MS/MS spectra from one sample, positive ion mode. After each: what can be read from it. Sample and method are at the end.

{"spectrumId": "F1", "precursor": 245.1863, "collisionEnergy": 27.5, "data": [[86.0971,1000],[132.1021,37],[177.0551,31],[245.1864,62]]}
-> Tentatively Leucylleucine, CC(C)CC(N)C(=O)NC(CC(C)C)C(=O)O or a related isomer (C12H24N2O3, [M+H]+). Likely class: Carboxylic acids and derivatives. (p = 0.55).
Peak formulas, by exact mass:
- 86.0971 C5H12N+ (loss of C7H13NO3)
- 245.1864 C12H25N2O3+ (precursor)
Possible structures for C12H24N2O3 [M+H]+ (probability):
- Leucylleucine, CC(C)CC(N)C(=O)NC(CC(C)C)C(=O)O: 55%
- H-Leu-Ile-OH, CCC(C)C(NC(=O)C(N)CC(C)C)C(=O)O: 5%
- H-Ile-Leu-OH, CCC(C)C(N)C(=O)NC(CC(C)C)C(=O)O: 4%
- Isoleucylisoleucine, CCC(C)C(N)C(=O)NC(C(=O)O)C(C)CC: 3%
- something else: 33%

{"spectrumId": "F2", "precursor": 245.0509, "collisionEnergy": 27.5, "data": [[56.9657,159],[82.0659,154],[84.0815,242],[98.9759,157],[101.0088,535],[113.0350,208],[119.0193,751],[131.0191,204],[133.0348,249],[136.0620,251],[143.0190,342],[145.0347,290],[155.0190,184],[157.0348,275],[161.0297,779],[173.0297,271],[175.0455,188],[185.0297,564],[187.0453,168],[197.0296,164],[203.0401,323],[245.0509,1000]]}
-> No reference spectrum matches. Formula: undetermined. Mass differences fit C2H2O to 203.0401, C2H4O2 to 185.0297. Low-mass fragments fit 113.0350 C4H5N2O2+.

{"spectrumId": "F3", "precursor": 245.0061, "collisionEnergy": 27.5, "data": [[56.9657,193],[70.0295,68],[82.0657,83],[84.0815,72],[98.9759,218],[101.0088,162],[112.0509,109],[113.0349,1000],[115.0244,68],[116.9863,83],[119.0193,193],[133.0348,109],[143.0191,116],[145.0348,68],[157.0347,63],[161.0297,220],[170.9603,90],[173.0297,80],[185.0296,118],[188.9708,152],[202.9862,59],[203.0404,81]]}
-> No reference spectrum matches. Formula: undetermined. Low-mass fragments fit 113.0349 C4H5N2O2+, 112.0509 C4H6N3O+.

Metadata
Species named by the depositors: Calystegia hederacea
Instrument: Q Exactive
Dataset: Reference metabolome of Calystegia hederacea, several tissues, redundant spectra removed
